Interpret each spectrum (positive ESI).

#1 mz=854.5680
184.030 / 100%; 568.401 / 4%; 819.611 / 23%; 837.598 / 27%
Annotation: Ion formula probably C50H81NO8P+. A better scan would help confirm this. Estimated probability 0.59. RT = 984 s.
Assigned peaks: m/z 184.030 C8H9O3P+•

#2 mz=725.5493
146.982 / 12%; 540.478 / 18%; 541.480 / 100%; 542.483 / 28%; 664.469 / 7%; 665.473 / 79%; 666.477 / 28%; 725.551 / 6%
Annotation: Ion formula probably C39H77N2NaO6P+. The selected precursor is its M+2 isotope peak. RT = 985 s

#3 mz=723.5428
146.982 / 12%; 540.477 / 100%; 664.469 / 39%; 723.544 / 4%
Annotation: A weak lead: SM 34:2;O2, C39H77N2O6P, [M+Na]+. Estimated probability 0.55. RT = 987 s.
Assigned peaks: m/z 723.544 C39H77N2NaO6P+ precursor | m/z 664.469 C36H68NNaO6P+ (C3H9N lost) | m/z 146.982 C2H5NaO4P+

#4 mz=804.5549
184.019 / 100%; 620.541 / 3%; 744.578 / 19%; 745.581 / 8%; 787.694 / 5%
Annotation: Ion formula probably C46H79NO8P+. A better scan would help confirm this. Much of the strong signal is not assigned to this ion. RT = 998 s

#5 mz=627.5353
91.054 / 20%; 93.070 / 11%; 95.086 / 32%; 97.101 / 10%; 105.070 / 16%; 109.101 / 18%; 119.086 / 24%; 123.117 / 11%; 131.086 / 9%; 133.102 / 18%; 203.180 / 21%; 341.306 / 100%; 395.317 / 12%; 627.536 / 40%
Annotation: Ion formula probably C41H71O4+. RT = 1022 s.
Assigned peaks: m/z 627.536 C41H71O4+ precursor | m/z 395.317 C24H43O4+ | m/z 341.306 C21H41O3+ | m/z 203.180 C15H23+ | m/z 133.102 C10H13+ | m/z 131.086 C10H11+ | m/z 123.117 C9H15+ | m/z 119.086 C9H11+ | m/z 109.101 C8H13+ | m/z 105.070 C8H9+ | m/z 97.101 C7H13+ | m/z 95.086 C7H11+ | m/z 93.070 C7H9+ | m/z 91.054 C7H7+

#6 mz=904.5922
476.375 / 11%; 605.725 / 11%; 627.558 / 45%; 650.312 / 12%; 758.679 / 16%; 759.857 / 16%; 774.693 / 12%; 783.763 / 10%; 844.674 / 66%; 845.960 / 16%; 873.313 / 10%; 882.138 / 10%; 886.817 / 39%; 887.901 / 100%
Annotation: Ion formula probably C47H87NO13P+. Much of the strong signal is not assigned to this ion. RT = 1024 s

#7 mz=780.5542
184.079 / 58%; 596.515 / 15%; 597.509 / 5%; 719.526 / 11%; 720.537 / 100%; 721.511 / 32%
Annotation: Ion formula probably C44H79NO8P+. RT = 1026 s

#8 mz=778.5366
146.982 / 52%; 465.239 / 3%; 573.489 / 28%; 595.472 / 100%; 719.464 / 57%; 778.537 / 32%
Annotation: Ion formula probably C42H78NNaO8P+. Likely class: Glycerophospholipids. Estimated probability 0.51. RT = 1026 s.
Assigned peaks: m/z 778.537 C42H78NNaO8P+ precursor | m/z 719.464 C39H69NaO8P+ (C3H9N lost) | m/z 573.489 C37H65O4+ | m/z 146.982 C2H5NaO4P+

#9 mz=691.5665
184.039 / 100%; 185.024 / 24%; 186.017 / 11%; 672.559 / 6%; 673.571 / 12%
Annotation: Reads as inorganic or metal-containing ion. A better scan would help confirm this. Estimated probability 0.74. RT = 1029 s

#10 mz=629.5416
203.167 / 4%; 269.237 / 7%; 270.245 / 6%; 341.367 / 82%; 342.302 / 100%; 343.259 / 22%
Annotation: Ion formula probably C41H71O4+. The selected precursor is its M+2 isotope peak. RT = 1029 s

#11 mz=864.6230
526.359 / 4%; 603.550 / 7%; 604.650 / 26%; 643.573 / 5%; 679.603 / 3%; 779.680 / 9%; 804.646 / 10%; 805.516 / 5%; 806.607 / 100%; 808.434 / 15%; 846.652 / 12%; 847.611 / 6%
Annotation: Ion formula probably C46H90NO11S+. A better scan would help confirm this. Much of the strong signal is not assigned to this ion. RT = 1040 s

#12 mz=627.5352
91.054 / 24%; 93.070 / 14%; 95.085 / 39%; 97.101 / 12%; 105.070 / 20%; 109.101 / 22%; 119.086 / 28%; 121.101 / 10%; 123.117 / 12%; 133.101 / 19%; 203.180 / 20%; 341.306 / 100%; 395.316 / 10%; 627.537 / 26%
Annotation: Ion formula probably C41H71O4+. RT = 1045 s.
Assigned peaks: m/z 627.537 C41H71O4+ precursor | m/z 395.316 C24H43O4+ | m/z 341.306 C21H41O3+ | m/z 203.180 C15H23+ | m/z 133.101 C10H13+ | m/z 123.117 C9H15+ | m/z 121.101 C9H13+ | m/z 119.086 C9H11+ | m/z 109.101 C8H13+ | m/z 105.070 C8H9+ | m/z 97.101 C7H13+ | m/z 95.085 C7H11+ | m/z 93.070 C7H9+ | m/z 91.054 C7H7+

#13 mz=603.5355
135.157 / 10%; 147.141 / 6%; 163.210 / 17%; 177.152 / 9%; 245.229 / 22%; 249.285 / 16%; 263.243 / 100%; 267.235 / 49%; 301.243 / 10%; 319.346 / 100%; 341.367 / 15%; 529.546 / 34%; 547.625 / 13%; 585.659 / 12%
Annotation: Ion formula probably C39H71O4+. RT = 1048 s

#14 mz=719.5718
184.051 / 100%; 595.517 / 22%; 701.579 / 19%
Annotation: Likely formula C39H79N2O7P ([M+H]+, ion C39H80N2O7P+). A better scan would help confirm this. Estimated probability 0.75. RT = 1051 s.
Assigned peaks: m/z 595.517 C32H72N2O5P+

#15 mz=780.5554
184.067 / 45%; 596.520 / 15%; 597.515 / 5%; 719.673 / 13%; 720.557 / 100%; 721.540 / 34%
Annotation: Ion formula probably C44H79NO8P+. RT = 1058 s

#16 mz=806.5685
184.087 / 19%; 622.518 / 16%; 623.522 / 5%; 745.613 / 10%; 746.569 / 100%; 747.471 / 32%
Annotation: Ion formula probably C46H81NO8P+. A better scan would help confirm this. RT = 1060 s

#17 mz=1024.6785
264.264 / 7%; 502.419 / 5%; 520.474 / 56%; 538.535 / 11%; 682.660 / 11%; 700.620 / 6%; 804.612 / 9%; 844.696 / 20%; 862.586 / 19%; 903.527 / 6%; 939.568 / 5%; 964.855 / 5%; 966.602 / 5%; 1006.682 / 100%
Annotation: Ion formula probably C52H98NO18+. RT = 1064 s

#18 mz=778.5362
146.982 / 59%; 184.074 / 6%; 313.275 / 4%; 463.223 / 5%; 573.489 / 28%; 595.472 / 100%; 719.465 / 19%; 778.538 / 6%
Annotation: Ion formula probably C42H78NNaO8P+. Estimated probability 0.51. RT = 1076 s.
Assigned peaks: m/z 778.538 C42H78NNaO8P+ precursor | m/z 719.465 C39H69NaO8P+ (C3H9N lost) | m/z 573.489 C37H65O4+ | m/z 463.223 C23H37NaO6P+ | m/z 313.275 C19H37O3+ | m/z 146.982 C2H5NaO4P+

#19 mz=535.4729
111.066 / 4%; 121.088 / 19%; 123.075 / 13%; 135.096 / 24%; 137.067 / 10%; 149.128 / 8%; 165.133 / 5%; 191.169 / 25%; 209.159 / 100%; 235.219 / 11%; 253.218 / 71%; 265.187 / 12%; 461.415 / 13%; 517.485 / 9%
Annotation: Ion formula probably C34H63O4+. RT = 1081 s

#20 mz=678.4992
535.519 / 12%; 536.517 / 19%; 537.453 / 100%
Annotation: Ion formula probably C36H71NO8P+. The selected precursor is its M+2 isotope peak. Estimated probability 0.68. RT = 1083 s

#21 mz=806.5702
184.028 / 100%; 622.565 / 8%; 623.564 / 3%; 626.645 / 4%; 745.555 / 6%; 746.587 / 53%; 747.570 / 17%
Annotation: Likely formula C46H80NO8P ([M+H]+, ion C46H81NO8P+). Likely class: Glycerophospholipids. Estimated probability 0.79. RT = 1084 s.
Assigned peaks: m/z 747.570 C45H80O6P+ (CHNO2 lost) | m/z 745.555 C45H78O6P+ (CH3NO2 lost) | m/z 184.028 C8H9O3P+•

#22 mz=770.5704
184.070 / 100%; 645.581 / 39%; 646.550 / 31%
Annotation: Ion formula C43H81NO8P+; adduct and structure open. RT = 1089 s

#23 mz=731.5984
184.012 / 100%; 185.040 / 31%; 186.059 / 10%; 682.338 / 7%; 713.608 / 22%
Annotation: Ion formula probably C41H82N2O6P+. The selected precursor is its M+2 isotope peak. RT = 1115 s

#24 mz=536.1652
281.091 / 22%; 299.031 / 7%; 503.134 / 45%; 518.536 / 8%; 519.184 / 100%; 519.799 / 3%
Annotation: Reads as siloxane background ion. A better scan would help confirm this. Estimated probability 0.93. RT = 1125 s

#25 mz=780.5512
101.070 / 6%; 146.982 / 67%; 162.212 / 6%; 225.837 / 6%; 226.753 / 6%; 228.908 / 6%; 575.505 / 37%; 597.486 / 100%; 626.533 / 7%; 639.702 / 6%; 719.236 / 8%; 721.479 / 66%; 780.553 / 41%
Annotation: Likely formula C42H80NO8P ([M+Na]+, ion C42H80NNaO8P+). Estimated probability 0.81. RT = 1135 s.
Assigned peaks: m/z 780.553 C42H80NNaO8P+ precursor | m/z 721.479 C39H71NaO8P+ (C3H9N lost) | m/z 575.505 C37H67O4+ | m/z 146.982 C2H5NaO4P+

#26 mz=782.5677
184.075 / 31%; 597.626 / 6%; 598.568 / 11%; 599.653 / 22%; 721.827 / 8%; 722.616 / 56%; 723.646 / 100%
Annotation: Ion formula probably C44H81NO8P+. Much of the strong signal is not assigned to this ion. RT = 1140 s

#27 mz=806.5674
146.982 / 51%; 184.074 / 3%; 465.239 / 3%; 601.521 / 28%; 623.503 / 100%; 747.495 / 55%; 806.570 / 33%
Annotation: Probably PC 36:3, C44H82NO8P, as [M+Na]+. Estimated probability 0.83. RT = 1147 s.
Assigned peaks: m/z 806.570 C44H82NNaO8P+ precursor | m/z 747.495 C41H73NaO8P+ (C3H9N lost) | m/z 601.521 C39H69O4+ | m/z 146.982 C2H5NaO4P+

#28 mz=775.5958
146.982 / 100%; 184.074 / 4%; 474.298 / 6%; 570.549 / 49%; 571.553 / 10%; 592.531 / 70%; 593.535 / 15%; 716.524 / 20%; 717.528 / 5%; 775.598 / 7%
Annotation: Ion formula probably C42H84N2O8P+. Likely class: Glycerophospholipids. A better scan would help confirm this. Estimated probability 0.80. RT = 1160 s.
Assigned peaks: m/z 775.598 C42H84N2O8P+ precursor | m/z 716.524 C39H75NO8P+ (C3H9N lost) | m/z 592.531 C37H70NO4+ | m/z 474.298 C24H45NO6P+

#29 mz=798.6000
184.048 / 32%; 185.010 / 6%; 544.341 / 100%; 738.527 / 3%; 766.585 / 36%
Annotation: Ion formula probably C45H85NO8P+. A better scan would help confirm this. Estimated probability 0.69. RT = 1160 s.
Assigned peaks: m/z 544.341 C28H51NO7P+

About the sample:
Species: Homo sapiens
MS platform: LTQ Velos ETD
Method: LC-MS/MS lipidomics positive mode
Material: blood plasma
Clinical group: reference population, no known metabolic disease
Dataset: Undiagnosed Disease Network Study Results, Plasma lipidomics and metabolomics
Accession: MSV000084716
